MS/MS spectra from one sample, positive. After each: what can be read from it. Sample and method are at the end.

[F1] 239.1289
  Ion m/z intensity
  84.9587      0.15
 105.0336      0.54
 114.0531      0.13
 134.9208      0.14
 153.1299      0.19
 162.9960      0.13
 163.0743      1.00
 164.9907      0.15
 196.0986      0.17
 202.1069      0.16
Best ion formula, uncertain: C13H19O4+. A better scan would help confirm this. Much of the strong signal is not assigned to this ion. Elutes at 48 s.

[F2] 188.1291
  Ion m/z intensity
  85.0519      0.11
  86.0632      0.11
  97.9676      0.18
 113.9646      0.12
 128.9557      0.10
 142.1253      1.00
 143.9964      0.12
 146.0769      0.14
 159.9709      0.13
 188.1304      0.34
Ion C9H18NO3+, likely [M+H]+ of C9H17NO3; structure open. Elutes at 48 s.

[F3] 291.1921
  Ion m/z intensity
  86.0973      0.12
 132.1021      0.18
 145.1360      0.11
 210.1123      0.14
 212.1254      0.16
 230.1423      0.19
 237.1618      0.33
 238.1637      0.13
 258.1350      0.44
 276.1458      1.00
Best ion formula, uncertain: C13H27N2O5+. A better scan would help confirm this. Much of the strong signal is not assigned to this ion. Elutes at 50 s.

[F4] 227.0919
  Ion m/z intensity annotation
 105.0327      0.22
 113.0380      0.05
 128.9916      0.04
 134.0947      0.04
 142.0838      0.05
 144.9633      0.09
 149.0608      1.00 C9H9O2+ (loss of C2H6O3)
 167.0701      0.17 C9H11O3+ (loss of C2H4O2)
 177.0568      0.17
 208.0962      0.06
Best ion formula, uncertain: C11H15O5+. Confidence 0.61. Elutes at 51 s.
Candidates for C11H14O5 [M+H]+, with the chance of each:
COC(=O)C1=COC(O)C2C(C=O)CCC12 0.14
Genipin, COC(=O)C1=COC(O)C2C(CO)=CCC12 0.07
methyl 5-[(1R)-1-hydroxyethyl]-gamma-oxofuran-2-butanoate, COC(=O)CCC(=O)c1ccc(C(C)O)o1 0.04
not listed 0.75

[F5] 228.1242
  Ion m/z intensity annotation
 105.0325      0.31
 121.0671      0.06
 126.0537      0.04
 149.0608      1.00 C9H9O2+ (loss of C2H9NO2)
 150.0663      0.20
 163.1158      0.05
 167.0725      0.18
 177.0569      0.06
 209.0805      0.05
 211.0954      0.09
Best ion formula, uncertain: C11H18NO4+. Confidence 0.83. Elutes at 53 s.

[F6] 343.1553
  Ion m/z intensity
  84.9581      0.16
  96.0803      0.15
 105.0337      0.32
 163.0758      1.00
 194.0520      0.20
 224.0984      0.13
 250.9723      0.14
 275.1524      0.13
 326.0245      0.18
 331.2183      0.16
[M+H]+ of C20H22O5; a weak lead is Di(propylene glycol) dibenzoate, CC(COCC(C)OC(=O)c1ccccc1)OC(=O)c1ccccc1 or something close to it. Much of the strong signal is not assigned to this ion. Elutes at 55 s.

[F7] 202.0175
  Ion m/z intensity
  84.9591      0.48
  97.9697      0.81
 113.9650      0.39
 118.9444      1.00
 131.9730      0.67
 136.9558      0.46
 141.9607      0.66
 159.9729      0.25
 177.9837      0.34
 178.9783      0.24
Reads as inorganic or metal-containing ion. Confidence 0.65. Elutes at 55 s.

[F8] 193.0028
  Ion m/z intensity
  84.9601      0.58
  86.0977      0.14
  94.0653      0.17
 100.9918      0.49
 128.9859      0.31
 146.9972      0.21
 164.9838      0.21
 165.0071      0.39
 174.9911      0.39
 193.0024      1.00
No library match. Formula: undetermined. Mass differences fit H2O to 174.9911, CO to 165.0071, CH2O2 to 146.9972, CH2O2 + H2O to 128.9859. Elutes at 57 s.

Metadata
Organism: Homo sapiens
MS platform: maXis
Preparation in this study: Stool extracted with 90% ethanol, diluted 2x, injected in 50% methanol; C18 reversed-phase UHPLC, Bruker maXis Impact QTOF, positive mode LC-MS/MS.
Extract: 90% ethanol
Material: stool
Clinical group: rotavirus vaccine responder
Cesarean delivery: No
Treatment: antibiotic use: Never
Data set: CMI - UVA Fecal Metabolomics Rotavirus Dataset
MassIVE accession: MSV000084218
